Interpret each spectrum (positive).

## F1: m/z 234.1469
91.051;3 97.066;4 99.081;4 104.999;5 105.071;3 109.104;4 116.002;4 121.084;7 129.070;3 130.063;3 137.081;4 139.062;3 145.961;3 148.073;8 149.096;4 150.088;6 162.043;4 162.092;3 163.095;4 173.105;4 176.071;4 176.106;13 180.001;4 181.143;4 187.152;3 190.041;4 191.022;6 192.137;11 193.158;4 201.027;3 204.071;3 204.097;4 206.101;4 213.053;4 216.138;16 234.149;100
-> Tentative composition C14H20NO2+. RT = 3.4 min

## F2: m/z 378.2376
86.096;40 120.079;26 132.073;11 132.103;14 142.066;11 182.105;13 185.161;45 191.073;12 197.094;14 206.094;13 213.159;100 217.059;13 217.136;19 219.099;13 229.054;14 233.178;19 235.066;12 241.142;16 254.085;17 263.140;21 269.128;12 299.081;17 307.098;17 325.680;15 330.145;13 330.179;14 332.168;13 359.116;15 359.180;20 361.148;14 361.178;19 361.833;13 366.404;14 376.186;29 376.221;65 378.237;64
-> Tentative composition C20H32N3O4+. RT = 3.2 min

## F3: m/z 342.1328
86.090;3 107.048;13 [C7H7O+] 123.043;5 [C7H7O2+] 124.068;3 147.054;3 168.137;3 175.075;5 [C11H11O2+] 181.083;3 187.035;4 191.066;3 196.167;3 204.066;3 [C11H10NO3+] 205.053;6 210.072;4 212.071;4 [C13H10NO2+] 212.098;4 219.063;16 [C12H11O4+] 225.040;3 257.151;3 270.168;3 278.173;3 296.190;8 299.675;3 303.705;3 307.066;3 324.116;3 325.106;47 [C19H17O5+ loss of NH3] 326.107;21 326.202;3 334.223;3 335.671;3 339.836;3 340.107;4 340.142;3 340.186;7 342.133;100 [precursor]
-> Tentative composition C19H20NO5+. (p = 0.68). RT = 3.2 min

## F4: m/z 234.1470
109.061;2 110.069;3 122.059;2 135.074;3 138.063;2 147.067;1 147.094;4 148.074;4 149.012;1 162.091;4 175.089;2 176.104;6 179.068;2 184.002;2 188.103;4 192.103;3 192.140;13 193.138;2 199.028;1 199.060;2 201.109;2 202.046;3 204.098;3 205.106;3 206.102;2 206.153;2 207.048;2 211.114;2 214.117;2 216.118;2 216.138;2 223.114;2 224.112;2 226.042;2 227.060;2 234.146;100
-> Tentative composition C14H20NO2+. RT = 3.4 min

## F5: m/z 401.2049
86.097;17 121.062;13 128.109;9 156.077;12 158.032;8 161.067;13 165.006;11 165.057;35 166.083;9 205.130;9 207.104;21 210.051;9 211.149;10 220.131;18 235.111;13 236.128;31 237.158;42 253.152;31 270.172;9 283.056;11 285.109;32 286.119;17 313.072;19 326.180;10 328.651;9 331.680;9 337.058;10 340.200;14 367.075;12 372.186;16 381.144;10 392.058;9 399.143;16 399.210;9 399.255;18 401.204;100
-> Low-mass fragments fit 86.097 C5H12N+. Commonly read as 86.097 (leucine or isoleucine immonium), though other structures fit. Ranked ion formulas (unconfirmed): C22H29N2O5+ 0.22. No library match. RT = 3.2 min

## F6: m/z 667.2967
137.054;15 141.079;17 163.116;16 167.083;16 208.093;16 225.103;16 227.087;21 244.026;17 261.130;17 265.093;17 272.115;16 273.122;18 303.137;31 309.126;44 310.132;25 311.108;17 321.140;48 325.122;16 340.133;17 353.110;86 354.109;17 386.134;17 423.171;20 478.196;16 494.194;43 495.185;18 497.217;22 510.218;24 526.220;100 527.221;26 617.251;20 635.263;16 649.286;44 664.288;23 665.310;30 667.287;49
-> Precursor loses H2O to 649.286. Ranked ion formulas (unconfirmed): C39H43N2O8+ 0.17. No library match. RT = 3.3 min

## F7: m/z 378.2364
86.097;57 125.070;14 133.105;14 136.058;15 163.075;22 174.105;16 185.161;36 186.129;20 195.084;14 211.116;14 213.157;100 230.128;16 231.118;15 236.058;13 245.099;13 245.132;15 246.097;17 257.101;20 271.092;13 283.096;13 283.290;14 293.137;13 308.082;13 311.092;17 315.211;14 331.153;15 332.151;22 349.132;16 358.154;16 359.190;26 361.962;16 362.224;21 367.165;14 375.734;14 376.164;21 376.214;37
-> Tentative composition C20H32N3O4+. A better scan would help confirm this. RT = 3.3 min

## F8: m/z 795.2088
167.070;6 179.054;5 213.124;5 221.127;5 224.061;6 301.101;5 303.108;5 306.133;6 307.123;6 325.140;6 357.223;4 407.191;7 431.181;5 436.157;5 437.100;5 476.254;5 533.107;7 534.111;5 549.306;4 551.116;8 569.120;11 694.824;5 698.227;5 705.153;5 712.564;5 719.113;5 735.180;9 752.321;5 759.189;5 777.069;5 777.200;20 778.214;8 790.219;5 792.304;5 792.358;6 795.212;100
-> Precursor loses H2O to 777.200, 2 H2O to 759.189. No confident formula. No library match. RT = 3.3 min

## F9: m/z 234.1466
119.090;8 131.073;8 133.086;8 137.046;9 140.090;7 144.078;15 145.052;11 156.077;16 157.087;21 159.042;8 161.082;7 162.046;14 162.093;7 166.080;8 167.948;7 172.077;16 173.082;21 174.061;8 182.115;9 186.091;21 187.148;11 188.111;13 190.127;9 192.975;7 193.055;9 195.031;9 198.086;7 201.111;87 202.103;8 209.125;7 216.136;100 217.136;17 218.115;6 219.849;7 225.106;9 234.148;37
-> Tentative composition C14H20NO2+. RT = 3.3 min

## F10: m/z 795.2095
86.101;4 167.070;7 [C9H11O3+] 205.104;2 209.084;3 210.085;3 213.119;2 299.082;3 305.122;3 [C13H21O8+] 325.135;3 337.064;4 409.089;3 438.075;3 449.085;4 533.108;6 545.141;3 551.113;6 552.117;4 569.116;3 570.135;2 675.170;4 709.140;3 735.197;3 741.170;3 755.229;3 759.191;7 773.231;3 777.202;34 [C37H38NaO17+ loss of H2O] 778.209;14 779.217;4 783.186;3 791.392;3 791.437;3 792.201;5 792.287;3 793.292;3 795.206;100 [precursor]
-> Tentative composition C37H40NaO18+. Another ion of the same compound would help confirm this. (p = 0.73). RT = 3.3 min

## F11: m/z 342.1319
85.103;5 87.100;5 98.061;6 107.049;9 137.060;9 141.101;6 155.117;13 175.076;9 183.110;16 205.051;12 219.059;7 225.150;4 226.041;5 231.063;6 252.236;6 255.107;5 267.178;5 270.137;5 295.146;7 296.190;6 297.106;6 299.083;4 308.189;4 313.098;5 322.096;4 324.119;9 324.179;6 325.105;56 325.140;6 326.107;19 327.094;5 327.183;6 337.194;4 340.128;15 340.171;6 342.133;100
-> Tentative composition C19H20NO5+. RT = 3.3 min

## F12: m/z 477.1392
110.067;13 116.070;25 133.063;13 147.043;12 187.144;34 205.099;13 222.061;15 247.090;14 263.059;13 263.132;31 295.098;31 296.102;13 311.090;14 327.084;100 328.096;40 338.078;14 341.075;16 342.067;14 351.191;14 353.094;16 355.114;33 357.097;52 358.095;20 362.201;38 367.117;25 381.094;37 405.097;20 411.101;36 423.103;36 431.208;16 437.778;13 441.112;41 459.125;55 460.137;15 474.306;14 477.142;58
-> Precursor loses H2O to 459.125. Low-mass fragments fit 116.070 C5H10NO2+. No confident formula. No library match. RT = 3.2 min

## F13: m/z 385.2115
81.055;7 121.063;9 [C8H9O+] 126.012;7 134.064;8 138.089;8 152.110;7 155.114;9 156.105;8 166.091;8 180.101;21 [C10H14NO2+] 190.907;7 192.078;9 206.114;15 209.117;9 [C12H17O3+] 212.109;8 216.142;7 220.132;25 [C13H18NO2+] 221.136;9 229.152;15 [C11H21N2O3+] 235.126;9 237.157;41 [C13H21N2O2+] 245.147;7 [C11H21N2O4+] 250.154;8 253.143;9 [C14H21O4+] 283.104;9 [C16H15N2O3+] 287.166;8 303.174;13 304.166;18 316.059;7 328.182;8 356.169;9 377.424;7 383.117;9 383.172;13 383.222;17 385.211;100 [precursor]
-> Tentative composition C22H29N2O4+. A better scan would help confirm this. (p = 0.86). RT = 3.3 min

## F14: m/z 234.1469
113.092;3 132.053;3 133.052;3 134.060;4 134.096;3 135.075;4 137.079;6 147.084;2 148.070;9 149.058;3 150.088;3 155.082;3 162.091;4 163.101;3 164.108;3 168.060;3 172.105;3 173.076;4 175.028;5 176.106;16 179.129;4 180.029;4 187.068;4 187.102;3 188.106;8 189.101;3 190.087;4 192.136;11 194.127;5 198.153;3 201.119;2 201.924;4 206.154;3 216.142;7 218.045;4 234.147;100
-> Tentative composition C14H20NO2+. RT = 3.4 min

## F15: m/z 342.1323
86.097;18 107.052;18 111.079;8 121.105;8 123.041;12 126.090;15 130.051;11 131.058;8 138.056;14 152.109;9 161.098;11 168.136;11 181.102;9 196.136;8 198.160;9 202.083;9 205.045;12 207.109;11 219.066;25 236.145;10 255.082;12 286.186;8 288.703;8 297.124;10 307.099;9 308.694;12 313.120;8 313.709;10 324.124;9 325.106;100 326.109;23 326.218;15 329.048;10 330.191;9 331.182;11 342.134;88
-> Tentative composition C19H20NO5+. A better scan would help confirm this. RT = 3.2 min

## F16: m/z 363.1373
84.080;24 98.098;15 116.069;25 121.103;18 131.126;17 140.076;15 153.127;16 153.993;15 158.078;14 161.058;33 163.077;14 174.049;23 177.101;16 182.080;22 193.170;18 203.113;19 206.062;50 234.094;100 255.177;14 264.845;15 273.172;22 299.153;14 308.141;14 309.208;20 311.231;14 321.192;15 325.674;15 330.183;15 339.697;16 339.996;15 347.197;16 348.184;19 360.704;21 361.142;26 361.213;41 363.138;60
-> Precursor loses C5H7NO3 to 234.094. Low-mass fragments fit 116.069 C5H10NO2+, 84.080 C5H10N+. Commonly read as 84.080 (lysine or pipecolate immonium), though other structures fit. No confident formula. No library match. RT = 3.2 min

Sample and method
Species: Mus musculus
Instrument: maXis
Preparation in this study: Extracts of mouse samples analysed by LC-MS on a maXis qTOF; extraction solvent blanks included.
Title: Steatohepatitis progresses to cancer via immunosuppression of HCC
Keywords: HCC, NAFLD, NASH
Accession: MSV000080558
